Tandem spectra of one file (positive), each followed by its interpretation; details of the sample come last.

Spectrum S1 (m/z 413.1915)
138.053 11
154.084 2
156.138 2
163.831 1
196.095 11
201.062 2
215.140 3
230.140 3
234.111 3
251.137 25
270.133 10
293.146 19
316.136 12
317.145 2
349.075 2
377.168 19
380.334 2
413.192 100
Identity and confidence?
Best ion formula, uncertain: C17H30N2NaO8+. Estimated probability 0.56. It comes off at 4.7 min.
Fragment ions: m/z 413.192 C17H30N2NaO8+ (precursor); m/z 316.136 C12H23NNaO7+ (loss of C5H7NO); m/z 251.137 C11H20N2NaO3+; m/z 234.111 C11H17NNaO3+; m/z 230.140 C11H20NO4+; m/z 196.095 C8H15NNaO3+; m/z 156.138 C9H18NO+; m/z 154.084 C6H13NNaO2+; m/z 138.053 C5H9NNaO2+

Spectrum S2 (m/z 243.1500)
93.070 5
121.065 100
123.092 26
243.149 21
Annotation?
Ion C15H19N2O+, likely [M+H]+ of C15H18N2O; structure open. Estimated probability 0.72. It comes off at 4.7 min.
Fragment ions: m/z 243.149 C15H19N2O+ (precursor); m/z 123.092 C7H11N2+; m/z 121.065 C8H9O+; m/z 93.070 C7H9+

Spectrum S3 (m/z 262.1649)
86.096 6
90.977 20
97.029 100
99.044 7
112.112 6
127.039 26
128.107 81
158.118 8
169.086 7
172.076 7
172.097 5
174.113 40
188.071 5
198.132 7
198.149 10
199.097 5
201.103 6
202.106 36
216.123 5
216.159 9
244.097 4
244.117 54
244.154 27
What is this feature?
Neutral losses: H2O to 244.154, CH2O2 + H2O to 198.149. Fragments with one fitting formula: 158.118 C8H16NO2+, 112.112 C7H14N+, 86.096 C5H12N+. It comes off at 4.8 min.

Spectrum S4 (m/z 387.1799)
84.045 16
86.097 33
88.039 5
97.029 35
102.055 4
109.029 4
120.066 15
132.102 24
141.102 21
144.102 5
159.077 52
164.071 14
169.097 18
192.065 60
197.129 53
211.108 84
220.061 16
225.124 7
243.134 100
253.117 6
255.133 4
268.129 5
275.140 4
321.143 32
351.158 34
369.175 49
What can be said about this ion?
Neutral losses: 2 H2O to 351.158. Fragments with one fitting formula: 159.077 C6H11N2O3+, 120.066 C4H10NO3+, 97.029 C5H5O2+, 86.097 C5H12N+, 84.045 C4H6NO+. Possible markers: 86.097 (leucine or isoleucine immonium), 84.045 (glutamate or glutamine fragment). It comes off at 4.8 min.

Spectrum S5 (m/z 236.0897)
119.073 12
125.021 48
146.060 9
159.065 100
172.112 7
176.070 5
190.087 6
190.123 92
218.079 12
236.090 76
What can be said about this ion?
Ion C10H15NNaO4+, likely [M+Na]+ of C10H15NO4; structure open. Estimated probability 0.80. It comes off at 4.8 min.
Fragment ions: m/z 236.090 C10H15NNaO4+ (precursor); m/z 218.079 C10H13NNaO3+ (loss of H2O); m/z 176.070 C10H10NO2+ (loss of H5NaO2); m/z 159.065 C7H11O4+ (loss of C3H4NNa); m/z 146.060 C9H8NO+ (loss of CH7NaO3); m/z 125.021 C4H6NaO3+; m/z 119.073 C8H9N+•
Possible structures for C10H15NO4 [M+Na]+ (probability): 9% C#CCCCC(=O)NC(C(=O)O)C(C)O (in silico); 4% 1-(3-oxobutanoylamino)cyclopentane-1-carboxylic acid, CC(=O)CC(=O)NC1(C(=O)O)CCCC1; 3% 3-oxo-C6-homoserine lactone, CCCC(=O)CC(=O)NC1CCOC1=O; 84% none of these

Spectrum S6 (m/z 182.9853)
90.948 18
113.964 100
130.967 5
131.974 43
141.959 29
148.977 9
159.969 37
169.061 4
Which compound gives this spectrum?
Reads as iron adduct ion (FeC5H7N2O2+). Estimated probability 0.91. It comes off at 4.8 min.

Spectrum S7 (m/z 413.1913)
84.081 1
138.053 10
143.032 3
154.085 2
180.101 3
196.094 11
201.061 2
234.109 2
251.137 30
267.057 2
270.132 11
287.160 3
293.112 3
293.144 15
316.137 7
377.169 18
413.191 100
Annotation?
Best ion formula, uncertain: C17H30N2NaO8+. Estimated probability 0.56. It comes off at 4.8 min.
Fragment ions: m/z 413.191 C17H30N2NaO8+ (precursor); m/z 316.137 C12H23NNaO7+ (loss of C5H7NO); m/z 287.160 C13H23N2O5+; m/z 270.132 C11H21NNaO5+; m/z 251.137 C11H20N2NaO3+; m/z 234.109 C11H17NNaO3+; m/z 201.061 C5H13O8+; m/z 196.094 C8H15NNaO3+; m/z 154.085 C6H13NNaO2+; m/z 143.032 C4H8NaO4+; m/z 138.053 C5H9NNaO2+; m/z 84.081 C5H10N+

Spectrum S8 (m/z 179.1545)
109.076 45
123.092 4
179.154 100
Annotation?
Ion C11H19N2+, likely [M+H]+ of C11H18N2; structure open. Estimated probability 0.73. It comes off at 4.9 min.
Fragment ions: m/z 179.154 C11H19N2+ (precursor); m/z 123.092 C7H11N2+ (loss of C4H8); m/z 109.076 C6H9N2+ (loss of C5H10)

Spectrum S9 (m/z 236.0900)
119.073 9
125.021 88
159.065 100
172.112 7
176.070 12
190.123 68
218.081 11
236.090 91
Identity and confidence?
Ion C10H15NNaO4+, likely [M+Na]+ of C10H15NO4; structure open. Estimated probability 0.81. It comes off at 4.9 min.
Fragment ions: m/z 236.090 C10H15NNaO4+ (precursor); m/z 176.070 C10H10NO2+ (loss of H5NaO2); m/z 159.065 C7H11O4+ (loss of C3H4NNa); m/z 125.021 C4H6NaO3+
Possible structures for C10H15NO4 [M+Na]+ (probability): 9% C#CCCCC(=O)NC(C(=O)O)C(C)O (in silico); 4% 1-(3-oxobutanoylamino)cyclopentane-1-carboxylic acid, CC(=O)CC(=O)NC1(C(=O)O)CCCC1; 3% 3-oxo-C6-homoserine lactone, CCCC(=O)CC(=O)NC1CCOC1=O; 84% none of these

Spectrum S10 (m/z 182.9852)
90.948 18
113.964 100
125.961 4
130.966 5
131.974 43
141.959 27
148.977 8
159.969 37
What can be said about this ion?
Reads as iron adduct ion (FeC5H7N2O2+). Estimated probability 0.91. It comes off at 4.9 min.

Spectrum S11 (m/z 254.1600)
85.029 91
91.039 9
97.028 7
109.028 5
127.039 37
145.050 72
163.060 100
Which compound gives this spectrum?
Ion C10H24NO6+, likely [M+NH4]+ of C10H20O6; structure open. Much of the strong signal is not assigned to this ion. It comes off at 5.0 min.

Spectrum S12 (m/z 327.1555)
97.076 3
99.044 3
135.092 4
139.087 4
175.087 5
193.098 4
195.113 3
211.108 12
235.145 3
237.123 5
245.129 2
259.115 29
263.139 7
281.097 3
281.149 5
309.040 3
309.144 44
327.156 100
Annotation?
Best ion formula, uncertain: C15H23N2O6+. A better scan would help confirm this. Estimated probability 0.88. It comes off at 5.0 min.
Fragment ions: m/z 327.156 C15H23N2O6+ (precursor); m/z 309.144 C15H21N2O5+ (loss of H2O); m/z 281.149 C14H21N2O4+ (loss of CH2O2); m/z 263.139 C14H19N2O3+ (loss of CH2O2 + H2O); m/z 245.129 C14H17N2O2+ (loss of CH6O4); m/z 237.123 C12H17N2O3+ (loss of C3H6O3); m/z 235.145 C13H19N2O2+ (loss of C2H4O4); m/z 211.108 C10H15N2O3+; m/z 195.113 C10H15N2O2+; m/z 193.098 C10H13N2O2+; m/z 175.087 C10H11N2O+; m/z 139.087 C7H11N2O+; m/z 135.092 C8H11N2+; m/z 99.044 C5H7O2+; m/z 97.076 C5H9N2+

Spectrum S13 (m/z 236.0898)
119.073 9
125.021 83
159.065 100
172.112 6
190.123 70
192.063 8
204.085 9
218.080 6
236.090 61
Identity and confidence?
Ion C10H15NNaO4+, likely [M+Na]+ of C10H15NO4; structure open. Estimated probability 0.81. It comes off at 5.0 min.
Fragment ions: m/z 236.090 C10H15NNaO4+ (precursor); m/z 218.080 C10H13NNaO3+ (loss of H2O); m/z 192.063 C8H11NNaO3+ (loss of C2H4O); m/z 159.065 C7H11O4+ (loss of C3H4NNa); m/z 125.021 C4H6NaO3+
Possible structures for C10H15NO4 [M+Na]+ (probability): 9% C#CCCCC(=O)NC(C(=O)O)C(C)O (in silico); 4% 1-(3-oxobutanoylamino)cyclopentane-1-carboxylic acid, CC(=O)CC(=O)NC1(C(=O)O)CCCC1; 3% 3-oxo-C6-homoserine lactone, CCCC(=O)CC(=O)NC1CCOC1=O; 84% none of these

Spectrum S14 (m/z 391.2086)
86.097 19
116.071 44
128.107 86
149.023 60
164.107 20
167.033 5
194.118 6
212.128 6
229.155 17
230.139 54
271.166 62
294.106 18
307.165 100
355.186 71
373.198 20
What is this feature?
Ion C17H31N2O8+, likely [M+H]+ of C17H30N2O8; structure open. Likely class: Carboxylic acids and derivatives. A better scan would help confirm this. Estimated probability 0.88. It comes off at 5.0 min.
Fragment ions: m/z 373.198 C17H29N2O7+ (loss of H2O); m/z 355.186 C17H27N2O6+ (loss of 2 H2O); m/z 307.165 C16H23N2O4+ (loss of CH8O4); m/z 271.166 C13H23N2O4+; m/z 230.139 C11H20NO4+; m/z 229.155 C11H21N2O3+; m/z 212.128 C11H18NO3+; m/z 194.118 C11H16NO2+; m/z 167.033 C8H7O4+; m/z 164.107 C10H14NO+; m/z 149.023 C8H5O3+; m/z 128.107 C7H14NO+; m/z 116.071 C5H10NO2+; m/z 86.097 C5H12N+
Possible structures for C17H30N2O8 [M+H]+ (probability): 12% CC(C)CC(NCC(=O)C(O)C(O)C(O)CO)C(=O)N1CCCC1C(=O)O (in silico); 88% none of these

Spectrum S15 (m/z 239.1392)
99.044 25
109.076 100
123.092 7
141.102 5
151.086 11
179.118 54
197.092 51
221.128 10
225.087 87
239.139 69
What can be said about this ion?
Best ion formula, uncertain: C12H19N2O3+. Estimated probability 0.79. It comes off at 5.1 min.
Fragment ions: m/z 239.139 C12H19N2O3+ (precursor); m/z 221.128 C12H17N2O2+ (loss of H2O); m/z 197.092 C9H13N2O3+ (loss of C3H6); m/z 179.118 C10H15N2O+ (loss of C2H4O2); m/z 151.086 C8H11N2O+ (loss of C4H8O2); m/z 141.102 C7H13N2O+ (loss of C5H6O2); m/z 123.092 C7H11N2+; m/z 109.076 C6H9N2+; m/z 99.044 C5H7O2+

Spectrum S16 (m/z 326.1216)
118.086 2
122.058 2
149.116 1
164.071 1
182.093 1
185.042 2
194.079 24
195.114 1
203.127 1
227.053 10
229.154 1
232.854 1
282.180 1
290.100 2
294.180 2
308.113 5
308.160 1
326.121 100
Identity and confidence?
Best ion formula, uncertain: C13H21NNaO7+. Estimated probability 0.68. It comes off at 5.1 min.
Fragment ions: m/z 326.121 C13H21NNaO7+ (precursor); m/z 227.053 C8H12NaO6+ (loss of C5H9NO); m/z 194.079 C8H13NNaO3+; m/z 185.042 C6H10NaO5+; m/z 164.071 C9H10NO2+; m/z 122.058 C5H9NNaO+; m/z 118.086 C5H12NO2+

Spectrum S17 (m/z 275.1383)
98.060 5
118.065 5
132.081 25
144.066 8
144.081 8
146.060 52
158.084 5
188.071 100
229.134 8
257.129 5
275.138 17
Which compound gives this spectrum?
[M+H]+ of C15H18N2O3; a weak lead is 3-(1H-indol-3-yl)-2-(2-methylpropanamido)propanoic acid, CC(C)C(=O)NC(Cc1c[nH]c2ccccc12)C(=O)O or something close to it. Likely class: Indoles and derivatives. Estimated probability 0.52. It comes off at 5.1 min.
Fragment ions: m/z 275.138 C15H19N2O3+ (precursor); m/z 257.129 C15H17N2O2+ (loss of H2O); m/z 229.134 C14H17N2O+ (loss of CH2O2); m/z 188.071 C11H10NO2+ (loss of C4H9NO); m/z 146.060 C9H8NO+; m/z 144.081 C10H10N+; m/z 144.066 C6H10NO3+; m/z 132.081 C9H10N+; m/z 118.065 C8H8N+; m/z 98.060 C5H8NO+

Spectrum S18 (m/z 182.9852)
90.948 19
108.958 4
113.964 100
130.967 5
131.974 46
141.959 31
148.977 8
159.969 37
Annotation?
Likely inorganic or metal-containing ion. Estimated probability 0.80. It comes off at 5.2 min.

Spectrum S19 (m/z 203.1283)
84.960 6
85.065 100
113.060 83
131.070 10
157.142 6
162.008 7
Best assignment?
Best ion formula, uncertain: C10H19O4+. Estimated probability 0.83. It comes off at 5.2 min.
Fragment ions: m/z 131.070 C6H11O3+ (loss of C4H8O); m/z 113.060 C6H9O2+ (loss of C4H10O2); m/z 85.065 C5H9O+

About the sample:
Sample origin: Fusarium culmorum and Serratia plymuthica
Instrument: Q-Exactive
Preparation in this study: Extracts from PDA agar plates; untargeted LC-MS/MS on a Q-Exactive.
Medium: PDA agar
Treatment: co-culture interaction zone
Project: Fusarium - Serratia Interaction
Accession: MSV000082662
